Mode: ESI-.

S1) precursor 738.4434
dominant (>40%): 199.1340 [C11H19O3-] 277.2174 [C18H29O2-] | intermediate (10-40%): 253.0928 [C9H17O8-] | minor (<10%): 59.0137 69.0969 235.0821 278.2210 279.2334 [C18H31O2-] 435.2231 459.3482 [C29H47O4-]
Call: Tentative composition C39H64NO12-. Estimated probability 0.78. Energy setting: 27.5.

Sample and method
Study organism: Sagittaria trifolia
Acquired on: Q Exactive
Study: Reference metabolome of Sagittaria trifolia, several tissues, redundant spectra removed
